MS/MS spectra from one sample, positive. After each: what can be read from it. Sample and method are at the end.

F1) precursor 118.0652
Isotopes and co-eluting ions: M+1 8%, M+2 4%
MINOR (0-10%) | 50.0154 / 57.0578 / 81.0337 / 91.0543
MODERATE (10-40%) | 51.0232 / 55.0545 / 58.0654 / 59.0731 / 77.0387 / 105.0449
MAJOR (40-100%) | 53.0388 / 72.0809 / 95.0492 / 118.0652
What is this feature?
Ion formula C8H8N+; adduct and structure open. Retention time: 9.1 min. CE 57.

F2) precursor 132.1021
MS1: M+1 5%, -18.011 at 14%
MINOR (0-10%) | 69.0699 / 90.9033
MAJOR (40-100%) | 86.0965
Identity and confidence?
Tentatively Leucine, CC(C)CC(N)C(=O)O or a related isomer (C6H13NO2, [M+H]+). Likely class: Carboxylic acids and derivatives. Retention time: 9.1 min. CE 57.
Ranked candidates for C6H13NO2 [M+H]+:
Leucine, CC(C)CC(N)C(=O)O (0.55)
Isoleucine, CCC(C)C(N)C(=O)O (0.09)
something else (0.36)

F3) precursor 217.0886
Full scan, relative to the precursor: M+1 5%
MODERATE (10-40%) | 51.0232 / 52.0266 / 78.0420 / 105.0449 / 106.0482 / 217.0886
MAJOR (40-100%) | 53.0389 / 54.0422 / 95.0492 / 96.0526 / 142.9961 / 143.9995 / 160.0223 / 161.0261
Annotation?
Likely magnesium adduct ion: MgC4H16N3O4Na+. Retention time: 9.1 min. CE 57.

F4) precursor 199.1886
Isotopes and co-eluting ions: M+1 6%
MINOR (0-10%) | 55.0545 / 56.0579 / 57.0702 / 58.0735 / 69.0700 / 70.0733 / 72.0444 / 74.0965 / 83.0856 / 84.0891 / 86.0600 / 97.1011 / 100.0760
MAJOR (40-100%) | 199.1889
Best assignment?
[M+H]+ of C12H23NO; best candidate, uncertain: Azacyclotridecan-2-one, O=C1CCCCCCCCCCCN1. The selected precursor is its M+1 isotope peak. Retention time: 9.2 min. CE 57.

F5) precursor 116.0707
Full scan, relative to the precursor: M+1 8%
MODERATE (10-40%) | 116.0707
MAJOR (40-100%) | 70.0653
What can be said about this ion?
Ion C5H10NO2+, likely [M+H]+ of C5H9NO2; structure open. Likely class: Carboxylic acids and derivatives. Retention time: 9.2 min. CE 57.
Ranked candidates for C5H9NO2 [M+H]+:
Proline, O=C(O)C1CCCN1 (0.36)
Allylglycine, C=CCC(N)C(=O)O (0.03)
something else (0.61)

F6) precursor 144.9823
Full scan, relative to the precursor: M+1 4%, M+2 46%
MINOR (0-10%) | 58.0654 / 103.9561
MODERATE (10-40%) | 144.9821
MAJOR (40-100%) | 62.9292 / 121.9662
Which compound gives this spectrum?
Likely inorganic or metal-containing ion. Retention time: 9.2 min. CE 57.

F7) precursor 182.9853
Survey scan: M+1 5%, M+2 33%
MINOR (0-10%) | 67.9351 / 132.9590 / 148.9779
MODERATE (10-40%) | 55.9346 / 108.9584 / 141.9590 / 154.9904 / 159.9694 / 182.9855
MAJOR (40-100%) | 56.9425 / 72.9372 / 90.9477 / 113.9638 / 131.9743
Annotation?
Likely inorganic or metal-containing ion. Retention time: 9.2 min. CE 57.

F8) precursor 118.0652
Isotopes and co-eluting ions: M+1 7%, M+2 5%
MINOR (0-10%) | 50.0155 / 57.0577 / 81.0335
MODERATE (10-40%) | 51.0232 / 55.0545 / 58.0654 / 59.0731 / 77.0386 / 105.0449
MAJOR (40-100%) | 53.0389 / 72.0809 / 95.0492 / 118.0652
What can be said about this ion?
Assigned ions: 77.0386 C6H5+, 53.0389 C4H5+, 51.0232 C4H3+. Ion formula C8H8N+; adduct and structure open. Retention time: 9.2 min. CE 57.

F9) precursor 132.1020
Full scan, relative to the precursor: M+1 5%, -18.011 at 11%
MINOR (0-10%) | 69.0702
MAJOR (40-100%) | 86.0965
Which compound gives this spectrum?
Peaks explained: 86.0965 C5H12N+, 69.0702 C5H9+. Ion C6H14NO2+, likely [M+H]+ of C6H13NO2; structure open. Retention time: 9.2 min. CE 57.
Ranked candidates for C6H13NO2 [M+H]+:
Norleucine, CCCCC(N)C(=O)O (0.30)
Leucine, CC(C)CC(N)C(=O)O (0.11)
Isoleucine, CCC(C)C(N)C(=O)O (0.03)
something else (0.56)

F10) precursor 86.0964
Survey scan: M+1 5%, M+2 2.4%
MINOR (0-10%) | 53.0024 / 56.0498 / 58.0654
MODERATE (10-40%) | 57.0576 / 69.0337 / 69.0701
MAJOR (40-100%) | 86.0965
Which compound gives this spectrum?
Assigned ions: 69.0701 C5H9+, 58.0654 C3H8N+, 56.0498 C3H6N+. Ion C5H12N+, likely [M+H]+ of C5H11N; structure open. Retention time: 9.2 min. CE 57.
Ranked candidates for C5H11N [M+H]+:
pentan-2-imine, CCCC(C)=N (0.07)
Piperidine, C1CCNCC1 (0.07)
something else (0.86)

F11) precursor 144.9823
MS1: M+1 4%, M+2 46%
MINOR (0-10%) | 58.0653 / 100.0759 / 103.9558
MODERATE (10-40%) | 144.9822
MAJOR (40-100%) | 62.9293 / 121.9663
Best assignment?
Likely inorganic or metal-containing ion. Retention time: 9.3 min. CE 57.

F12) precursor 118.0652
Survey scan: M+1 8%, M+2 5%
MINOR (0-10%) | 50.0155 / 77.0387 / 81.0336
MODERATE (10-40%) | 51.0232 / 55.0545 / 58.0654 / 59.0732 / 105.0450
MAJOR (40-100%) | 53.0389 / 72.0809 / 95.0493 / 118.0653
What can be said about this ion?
Main product ions: 77.0387 C6H5+, 53.0389 C4H5+, 51.0232 C4H3+. Ion formula C8H8N+; adduct and structure open. Retention time: 9.3 min. CE 57.

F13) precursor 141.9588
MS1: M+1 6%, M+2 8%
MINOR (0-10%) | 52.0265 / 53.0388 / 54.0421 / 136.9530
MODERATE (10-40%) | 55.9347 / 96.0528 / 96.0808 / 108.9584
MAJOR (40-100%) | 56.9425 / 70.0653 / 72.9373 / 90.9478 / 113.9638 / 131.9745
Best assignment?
Likely inorganic or metal-containing ion. Retention time: 9.3 min. CE 57.

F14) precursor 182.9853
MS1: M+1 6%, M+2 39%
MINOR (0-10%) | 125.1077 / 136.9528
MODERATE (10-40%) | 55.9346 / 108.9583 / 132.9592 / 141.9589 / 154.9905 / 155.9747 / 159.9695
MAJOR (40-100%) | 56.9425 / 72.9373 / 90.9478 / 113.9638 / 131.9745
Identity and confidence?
Likely inorganic or metal-containing ion. Retention time: 9.3 min. CE 57.

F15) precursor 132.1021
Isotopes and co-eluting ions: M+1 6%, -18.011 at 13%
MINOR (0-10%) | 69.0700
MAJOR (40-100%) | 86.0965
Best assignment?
Tentatively Leucine, CC(C)CC(N)C(=O)O or a related isomer (C6H13NO2, [M+H]+). Likely class: Carboxylic acids and derivatives. Retention time: 9.3 min. CE 57.
Ranked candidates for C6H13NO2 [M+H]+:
Leucine, CC(C)CC(N)C(=O)O (0.55)
Isoleucine, CCC(C)C(N)C(=O)O (0.09)
something else (0.36)

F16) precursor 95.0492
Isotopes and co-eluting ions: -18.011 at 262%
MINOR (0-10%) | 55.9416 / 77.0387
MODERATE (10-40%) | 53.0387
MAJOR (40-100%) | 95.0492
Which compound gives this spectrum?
Ion C6H7O+, likely [M+H]+ of C6H6O; structure open. Retention time: 9.3 min. CE 57.
Ranked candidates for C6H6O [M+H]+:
4-ethylidenecyclobut-2-en-1-one, CC=C1C=CC1=O (0.22)
6-methyl-3,4-didehydro-2H-pyran, CC1=CC#CCO1 (0.08)
bicyclo[2.2.0]hex-5-en-2-one, O=C1CC2C=CC12 (0.07)
something else (0.63)

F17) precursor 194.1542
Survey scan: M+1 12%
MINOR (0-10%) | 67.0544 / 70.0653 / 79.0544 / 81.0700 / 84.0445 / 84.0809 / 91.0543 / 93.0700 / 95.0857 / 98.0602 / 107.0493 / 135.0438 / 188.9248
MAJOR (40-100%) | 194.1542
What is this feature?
Ion formula C12H20NO+; adduct and structure open. Retention time: 9.3 min. CE 57.

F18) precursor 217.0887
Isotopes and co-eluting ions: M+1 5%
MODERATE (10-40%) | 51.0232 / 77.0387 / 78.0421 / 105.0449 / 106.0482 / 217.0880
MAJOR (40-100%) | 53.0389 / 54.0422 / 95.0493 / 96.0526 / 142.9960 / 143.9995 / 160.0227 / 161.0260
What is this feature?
Likely magnesium adduct ion: MgC4H16N3O4Na+. Retention time: 9.3 min. CE 57.

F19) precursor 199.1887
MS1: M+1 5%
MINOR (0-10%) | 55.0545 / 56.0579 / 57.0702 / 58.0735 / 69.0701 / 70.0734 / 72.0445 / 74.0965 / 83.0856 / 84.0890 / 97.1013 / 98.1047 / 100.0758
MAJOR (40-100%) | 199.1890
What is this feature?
Low-mass fragments fit 74.0965 C4H12N+. Retention time: 9.3 min. CE 57.

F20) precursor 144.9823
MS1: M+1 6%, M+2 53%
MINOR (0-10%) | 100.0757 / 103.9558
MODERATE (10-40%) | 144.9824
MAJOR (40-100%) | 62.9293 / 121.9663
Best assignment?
Likely inorganic or metal-containing ion. Retention time: 9.3 min. CE 57.

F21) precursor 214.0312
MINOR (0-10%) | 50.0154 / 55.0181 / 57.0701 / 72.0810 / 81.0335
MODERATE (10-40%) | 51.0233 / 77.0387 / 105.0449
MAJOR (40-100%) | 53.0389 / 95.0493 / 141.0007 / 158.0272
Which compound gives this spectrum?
Unassigned. The spectrum may be mixed. Retention time: 9.3 min. CE 57.

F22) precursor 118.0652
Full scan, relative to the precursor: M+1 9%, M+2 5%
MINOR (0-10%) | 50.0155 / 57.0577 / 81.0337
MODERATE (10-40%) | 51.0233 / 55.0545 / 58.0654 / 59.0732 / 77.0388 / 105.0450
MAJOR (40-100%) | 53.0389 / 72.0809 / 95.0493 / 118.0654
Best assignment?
Ion formula C8H8N+; adduct and structure open. Retention time: 9.3 min. CE 57.

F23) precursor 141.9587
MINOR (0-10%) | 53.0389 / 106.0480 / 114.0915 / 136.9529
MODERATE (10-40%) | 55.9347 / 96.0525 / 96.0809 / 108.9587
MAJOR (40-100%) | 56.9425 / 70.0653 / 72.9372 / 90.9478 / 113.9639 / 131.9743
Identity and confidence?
Likely inorganic or metal-containing ion. Retention time: 9.3 min. CE 57.

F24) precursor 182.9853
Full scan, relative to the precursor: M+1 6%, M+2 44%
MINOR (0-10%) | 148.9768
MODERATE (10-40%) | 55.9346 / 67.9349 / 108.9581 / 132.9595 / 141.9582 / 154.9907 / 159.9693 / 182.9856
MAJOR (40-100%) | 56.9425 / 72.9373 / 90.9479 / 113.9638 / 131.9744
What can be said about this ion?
Likely inorganic or metal-containing ion. Retention time: 9.4 min. CE 57.

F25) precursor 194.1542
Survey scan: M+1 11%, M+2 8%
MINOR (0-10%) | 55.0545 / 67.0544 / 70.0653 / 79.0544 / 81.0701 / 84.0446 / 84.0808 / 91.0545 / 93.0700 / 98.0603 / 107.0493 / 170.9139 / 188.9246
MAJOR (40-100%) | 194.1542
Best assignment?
Ion formula C12H20NO+; adduct and structure open. Retention time: 9.4 min. CE 57.

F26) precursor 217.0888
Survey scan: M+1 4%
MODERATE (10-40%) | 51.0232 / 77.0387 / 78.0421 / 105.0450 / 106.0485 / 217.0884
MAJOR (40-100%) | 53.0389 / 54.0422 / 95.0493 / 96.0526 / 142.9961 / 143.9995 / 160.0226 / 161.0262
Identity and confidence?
Likely magnesium adduct ion: MgC4H16N3O4Na+. Retention time: 9.4 min. CE 57.

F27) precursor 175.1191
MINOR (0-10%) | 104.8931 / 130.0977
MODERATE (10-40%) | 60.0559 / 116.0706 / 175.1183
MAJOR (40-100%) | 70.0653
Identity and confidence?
[M+H]+ of C6H14N4O2; best candidate, uncertain: Arginine, NC(N)=NCCCC(N)C(=O)O. Likely class: Carboxylic acids and derivatives. Retention time: 9.4 min. CE 57.
Ranked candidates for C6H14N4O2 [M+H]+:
Arginine, NC(N)=NCCCC(N)C(=O)O (0.68)
something else (0.32)

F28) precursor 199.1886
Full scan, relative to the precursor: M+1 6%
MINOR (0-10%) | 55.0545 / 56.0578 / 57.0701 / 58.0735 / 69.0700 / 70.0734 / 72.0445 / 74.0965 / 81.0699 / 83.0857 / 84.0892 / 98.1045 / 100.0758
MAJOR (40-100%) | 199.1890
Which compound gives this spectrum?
Low-mass fragments fit 74.0965 C4H12N+. Retention time: 9.4 min. CE 57.

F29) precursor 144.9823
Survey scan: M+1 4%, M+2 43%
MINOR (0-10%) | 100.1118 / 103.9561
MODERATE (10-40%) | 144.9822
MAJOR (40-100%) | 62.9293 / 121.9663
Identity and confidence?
Likely inorganic or metal-containing ion. Retention time: 9.4 min. CE 57.

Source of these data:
Organism listed for the study: Eggerthella lenta
Acquired on: Thermo Q Exactive HF hybrid Orbitrap
Sample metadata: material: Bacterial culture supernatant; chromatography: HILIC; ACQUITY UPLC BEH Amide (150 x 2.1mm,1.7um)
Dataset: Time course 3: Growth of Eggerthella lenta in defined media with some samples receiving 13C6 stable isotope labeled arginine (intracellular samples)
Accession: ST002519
